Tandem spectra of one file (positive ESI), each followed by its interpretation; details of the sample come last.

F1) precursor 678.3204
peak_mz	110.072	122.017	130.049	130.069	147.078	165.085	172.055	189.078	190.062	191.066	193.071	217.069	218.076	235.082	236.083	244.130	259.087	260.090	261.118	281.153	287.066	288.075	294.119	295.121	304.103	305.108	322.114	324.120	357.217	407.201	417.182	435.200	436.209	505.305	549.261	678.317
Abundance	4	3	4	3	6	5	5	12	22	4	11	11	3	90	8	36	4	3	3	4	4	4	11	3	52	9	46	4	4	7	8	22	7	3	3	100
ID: Best ion formula, uncertain: C29H44N9O10+. Eluted at 1.6 min.

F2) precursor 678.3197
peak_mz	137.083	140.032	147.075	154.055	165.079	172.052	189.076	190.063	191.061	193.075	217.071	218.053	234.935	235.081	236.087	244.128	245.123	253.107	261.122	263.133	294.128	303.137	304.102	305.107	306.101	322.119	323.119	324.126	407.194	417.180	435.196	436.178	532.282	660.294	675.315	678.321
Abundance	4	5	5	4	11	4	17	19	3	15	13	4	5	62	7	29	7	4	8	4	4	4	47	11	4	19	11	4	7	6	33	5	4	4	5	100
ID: Best ion formula, uncertain: C29H44N9O10+. This scan alone may not settle the call. Eluted at 1.6 min.
Assigned peaks: 137.083 C6H9N4+; 147.075 C5H11N2O3+; 191.061 C13H7N2+; 193.075 C13H9N2+; 678.321 C29H44N9O10+ precursor

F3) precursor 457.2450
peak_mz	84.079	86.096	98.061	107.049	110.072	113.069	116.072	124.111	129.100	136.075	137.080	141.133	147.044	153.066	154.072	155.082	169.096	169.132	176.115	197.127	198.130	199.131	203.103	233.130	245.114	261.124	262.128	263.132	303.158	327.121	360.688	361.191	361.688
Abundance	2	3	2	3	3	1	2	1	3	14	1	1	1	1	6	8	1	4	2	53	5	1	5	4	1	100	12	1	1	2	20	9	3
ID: [M+H]+ of C24H32N4O5; a weak lead is Mabetailiamide, CC(C)C1NC(=O)C2CCCN2C(=O)C(Cc2ccc(O)cc2)NC(=O)C2CCCN2C1=O or something close to it. Class: Carboxylic acids and derivatives. Eluted at 1.6 min.
Candidates for C24H32N4O5 [M+H]+, with the chance of each: Mabetailiamide, CC(C)C1NC(=O)C2CCCN2C(=O)C(Cc2ccc(O)cc2)NC(=O)C2CCCN2C1=O 0.54; not listed 0.46
Assigned peaks: 136.075 C8H10NO+; 154.072 C4H12NO5+; 155.082 C7H11N2O2+; 197.127 C10H17N2O2+; 203.103 C8H15N2O4+; 261.124 C14H17N2O3+ loss of C10H16N2O2; 361.191 C23H25N2O2+ loss of CH8N2O3

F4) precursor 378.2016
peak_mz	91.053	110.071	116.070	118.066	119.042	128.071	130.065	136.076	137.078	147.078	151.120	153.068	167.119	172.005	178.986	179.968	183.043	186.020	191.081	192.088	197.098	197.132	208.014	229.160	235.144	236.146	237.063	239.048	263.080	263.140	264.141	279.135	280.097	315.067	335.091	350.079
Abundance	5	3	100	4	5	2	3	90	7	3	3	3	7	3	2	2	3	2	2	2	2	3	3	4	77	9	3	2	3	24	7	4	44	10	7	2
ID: [M+H]+ of C19H27N3O5; probably Tyr-Val-Pro, CC(C)C(NC(=O)C(N)Cc1ccc(O)cc1)C(=O)N1CCCC1C(=O)O or a near isomer. Class: Carboxylic acids and derivatives. Eluted at 1.6 min.
Candidates for C19H27N3O5 [M+H]+, with the chance of each: Tyr-Val-Pro, CC(C)C(NC(=O)C(N)Cc1ccc(O)cc1)C(=O)N1CCCC1C(=O)O 0.74; not listed 0.26
Assigned peaks: 91.053 C7H7+; 116.070 C5H10NO2+; 118.066 C8H8N+; 136.076 C8H10NO+; 167.119 C9H15N2O+; 235.144 C13H19N2O2+ loss of C6H9NO3; 263.140 C14H19N2O3+ loss of C5H9NO2; 279.135 C14H19N2O4+ loss of C5H9NO

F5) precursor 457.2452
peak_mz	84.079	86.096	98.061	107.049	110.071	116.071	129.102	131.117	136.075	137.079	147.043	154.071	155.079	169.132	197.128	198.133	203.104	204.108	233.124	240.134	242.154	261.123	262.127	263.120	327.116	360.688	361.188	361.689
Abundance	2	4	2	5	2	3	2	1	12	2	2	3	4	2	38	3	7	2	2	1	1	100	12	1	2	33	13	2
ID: [M+H]+ of C24H32N4O5; a weak lead is Mabetailiamide, CC(C)C1NC(=O)C2CCCN2C(=O)C(Cc2ccc(O)cc2)NC(=O)C2CCCN2C1=O or something close to it. Class: Carboxylic acids and derivatives. Eluted at 1.6 min.
Candidates for C24H32N4O5 [M+H]+, with the chance of each: Mabetailiamide, CC(C)C1NC(=O)C2CCCN2C(=O)C(Cc2ccc(O)cc2)NC(=O)C2CCCN2C1=O 0.54; not listed 0.46
Assigned peaks: 86.096 C5H12N+; 107.049 C7H7O+; 136.075 C8H10NO+; 197.128 C10H17N2O2+; 203.104 C8H15N2O4+; 261.123 C14H17N2O3+ loss of C10H16N2O2

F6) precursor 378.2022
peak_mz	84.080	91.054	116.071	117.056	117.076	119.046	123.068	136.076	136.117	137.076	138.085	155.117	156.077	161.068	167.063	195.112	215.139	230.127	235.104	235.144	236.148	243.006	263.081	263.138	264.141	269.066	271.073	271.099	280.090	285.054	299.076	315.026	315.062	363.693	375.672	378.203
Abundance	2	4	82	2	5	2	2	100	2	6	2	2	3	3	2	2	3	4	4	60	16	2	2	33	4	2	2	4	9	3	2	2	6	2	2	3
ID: [M+H]+ of C19H27N3O5; probably Tyr-Val-Pro, CC(C)C(NC(=O)C(N)Cc1ccc(O)cc1)C(=O)N1CCCC1C(=O)O or a near isomer. Class: Carboxylic acids and derivatives. Eluted at 1.6 min.
Candidates for C19H27N3O5 [M+H]+, with the chance of each: Tyr-Val-Pro, CC(C)C(NC(=O)C(N)Cc1ccc(O)cc1)C(=O)N1CCCC1C(=O)O 0.76; not listed 0.24
Assigned peaks: 91.054 C7H7+; 116.071 C5H10NO2+; 136.076 C8H10NO+; 230.127 C13H16N3O+ loss of C6H12O4; 235.144 C13H19N2O2+ loss of C6H9NO3; 263.138 C14H19N2O3+ loss of C5H9NO2; 271.099 C16H15O4+ loss of C3H13N3O; 280.090 C12H14N3O5+ loss of C7H14; 378.203 C19H28N3O5+ precursor

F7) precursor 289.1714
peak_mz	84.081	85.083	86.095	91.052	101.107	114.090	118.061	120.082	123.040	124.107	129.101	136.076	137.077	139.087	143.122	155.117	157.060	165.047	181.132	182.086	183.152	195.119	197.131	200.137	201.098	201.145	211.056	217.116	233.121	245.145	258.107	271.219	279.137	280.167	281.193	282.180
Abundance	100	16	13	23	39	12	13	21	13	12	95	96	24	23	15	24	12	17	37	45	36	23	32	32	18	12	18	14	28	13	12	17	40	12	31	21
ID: Fragments with one fitting formula: 101.107 C5H13N2+, 86.095 C5H12N+, 84.081 C5H10N+. Eluted at 1.6 min.

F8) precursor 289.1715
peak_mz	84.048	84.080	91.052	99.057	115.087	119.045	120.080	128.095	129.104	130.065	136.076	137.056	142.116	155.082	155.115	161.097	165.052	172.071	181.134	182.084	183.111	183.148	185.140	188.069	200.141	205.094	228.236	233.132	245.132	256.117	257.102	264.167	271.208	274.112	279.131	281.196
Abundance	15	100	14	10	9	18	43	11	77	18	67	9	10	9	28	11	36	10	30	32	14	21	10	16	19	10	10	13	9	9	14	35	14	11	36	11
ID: Fragments with one fitting formula: 130.065 C9H8N+, 115.087 C5H11N2O+, 84.080 C5H10N+. Eluted at 1.7 min.

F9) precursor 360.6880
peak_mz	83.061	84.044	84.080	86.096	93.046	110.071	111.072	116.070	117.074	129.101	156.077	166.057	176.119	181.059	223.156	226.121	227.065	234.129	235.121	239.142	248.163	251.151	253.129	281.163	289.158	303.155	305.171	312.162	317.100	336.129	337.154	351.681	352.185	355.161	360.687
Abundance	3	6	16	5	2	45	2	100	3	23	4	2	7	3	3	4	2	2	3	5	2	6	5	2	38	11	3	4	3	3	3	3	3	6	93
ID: Fragments with one fitting formula: 116.070 C5H10NO2+, 86.096 C5H12N+, 84.080 C5H10N+. Eluted at 1.7 min.

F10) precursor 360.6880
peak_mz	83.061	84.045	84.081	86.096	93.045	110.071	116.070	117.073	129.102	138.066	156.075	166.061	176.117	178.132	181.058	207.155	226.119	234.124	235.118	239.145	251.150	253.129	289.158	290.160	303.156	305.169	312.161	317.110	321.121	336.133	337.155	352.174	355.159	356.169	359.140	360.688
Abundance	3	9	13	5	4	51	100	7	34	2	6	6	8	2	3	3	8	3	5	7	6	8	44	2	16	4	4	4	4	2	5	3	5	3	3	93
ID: Fragments with one fitting formula: 116.070 C5H10NO2+, 86.096 C5H12N+, 84.081 C5H10N+, 84.045 C4H6NO+. Eluted at 1.7 min.

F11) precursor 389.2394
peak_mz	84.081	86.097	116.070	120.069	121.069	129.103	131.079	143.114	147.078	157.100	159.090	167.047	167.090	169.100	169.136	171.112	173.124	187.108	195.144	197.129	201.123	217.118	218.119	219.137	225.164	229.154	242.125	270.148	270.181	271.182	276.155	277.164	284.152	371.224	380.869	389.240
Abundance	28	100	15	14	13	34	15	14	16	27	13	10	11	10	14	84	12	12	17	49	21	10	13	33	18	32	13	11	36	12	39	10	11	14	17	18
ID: Best ion formula, uncertain: C17H33N4O6+. Eluted at 1.7 min.
Assigned peaks: 84.081 C5H10N+; 86.097 C5H12N+; 116.070 C5H10NO2+; 129.103 C6H13N2O+; 157.100 C12H13+; 159.090 C10H11N2+; 167.090 C6H15O5+; 169.100 C13H13+; 171.112 C8H15N2O2+; 187.108 C8H15N2O3+; 195.144 C6H19N4O3+ loss of C11H14O3; 197.129 C10H17N2O2+ loss of C7H16N2O4; 201.123 C9H17N2O3+ loss of C8H16N2O3; 217.118 C9H17N2O4+ loss of C8H16N2O2; 219.137 C14H19O2+ loss of C3H14N4O4; 229.154 C11H21N2O3+ loss of C6H12N2O3; 270.181 C13H24N3O3+ loss of C4H9NO3; 276.155 C11H22N3O5+ loss of C6H11NO; 371.224 C17H31N4O5+ loss of H2O; 389.240 C17H33N4O6+ precursor

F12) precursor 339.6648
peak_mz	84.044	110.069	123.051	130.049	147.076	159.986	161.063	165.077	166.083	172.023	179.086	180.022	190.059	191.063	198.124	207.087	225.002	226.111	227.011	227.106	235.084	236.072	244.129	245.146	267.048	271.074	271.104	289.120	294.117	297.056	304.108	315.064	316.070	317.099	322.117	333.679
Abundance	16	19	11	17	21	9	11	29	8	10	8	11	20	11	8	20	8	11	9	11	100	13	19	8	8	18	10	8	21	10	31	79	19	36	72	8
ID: Fragments with one fitting formula: 84.044 C4H6NO+. Eluted at 1.7 min.

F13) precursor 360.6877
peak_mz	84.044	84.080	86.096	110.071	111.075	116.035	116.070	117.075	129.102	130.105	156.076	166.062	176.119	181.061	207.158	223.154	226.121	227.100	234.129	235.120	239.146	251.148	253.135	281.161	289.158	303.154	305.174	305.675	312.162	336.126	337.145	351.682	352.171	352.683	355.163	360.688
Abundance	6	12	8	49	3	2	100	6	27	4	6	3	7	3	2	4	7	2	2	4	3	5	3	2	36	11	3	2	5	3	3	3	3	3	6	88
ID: Fragments with one fitting formula: 116.070 C5H10NO2+, 86.096 C5H12N+, 84.080 C5H10N+. Eluted at 1.7 min.

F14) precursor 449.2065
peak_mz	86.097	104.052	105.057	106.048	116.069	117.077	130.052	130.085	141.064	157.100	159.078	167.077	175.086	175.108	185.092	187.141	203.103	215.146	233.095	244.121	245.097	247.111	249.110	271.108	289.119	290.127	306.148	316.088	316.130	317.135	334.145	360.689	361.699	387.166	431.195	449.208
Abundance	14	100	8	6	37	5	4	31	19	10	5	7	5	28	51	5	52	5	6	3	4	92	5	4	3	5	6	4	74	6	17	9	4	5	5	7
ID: [M+H]+ of C18H32N4O7S; probably CSCCC(NC(=O)C(NC(=O)C(N)C(C)O)C(C)O)C(=O)N1CCCC1C(=O)O or a near isomer. Class: Carboxylic acids and derivatives. Eluted at 1.7 min.
Candidates for C18H32N4O7S [M+H]+, with the chance of each: CSCCC(NC(=O)C(NC(=O)C(N)C(C)O)C(C)O)C(=O)N1CCCC1C(=O)O 0.77; not listed 0.23
Assigned peaks: 86.097 C5H12N+; 104.052 C4H10NS+; 116.069 C5H10NO2+; 130.085 C6H12NO2+; 157.100 C12H13+; 175.086 C10H11N2O+; 175.108 C7H15N2O3+; 185.092 C8H13N2O3+; 203.103 C8H15N2O4+; 215.146 C12H23OS+; 247.111 C10H19N2O3S+; 387.166 C16H27N4O5S+ loss of C2H6O2; 431.195 C18H31N4O6S+ loss of H2O; 449.208 C18H33N4O7S+ precursor

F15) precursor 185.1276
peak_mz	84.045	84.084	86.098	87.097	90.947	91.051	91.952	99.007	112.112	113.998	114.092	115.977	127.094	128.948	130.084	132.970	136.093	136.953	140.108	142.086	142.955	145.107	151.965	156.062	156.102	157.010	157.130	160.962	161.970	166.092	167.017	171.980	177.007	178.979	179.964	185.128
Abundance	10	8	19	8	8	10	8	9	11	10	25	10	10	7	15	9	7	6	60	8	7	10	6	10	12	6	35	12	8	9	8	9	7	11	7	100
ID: Ion C9H17N2O2+, likely [M+H]+ of C9H16N2O2; structure open. Eluted at 1.7 min.

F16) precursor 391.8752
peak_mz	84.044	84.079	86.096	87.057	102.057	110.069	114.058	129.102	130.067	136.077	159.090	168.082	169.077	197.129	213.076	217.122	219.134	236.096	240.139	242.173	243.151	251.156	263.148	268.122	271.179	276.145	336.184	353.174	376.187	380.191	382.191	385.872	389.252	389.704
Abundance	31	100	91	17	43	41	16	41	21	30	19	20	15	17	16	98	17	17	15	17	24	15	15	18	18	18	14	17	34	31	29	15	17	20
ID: Fragments with one fitting formula: 86.096 C5H12N+, 84.079 C5H10N+. Eluted at 1.7 min.

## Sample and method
Source given for the study: Escherichia coli
Mass spectrometer: maXis 4G
Medium: tryptic soy broth
Material: culture supernatant
Extract: solid-phase extraction, methanol eluate
Project: AMG Bloom Attack
Keywords: bacteria, cultures, bloom
Accession: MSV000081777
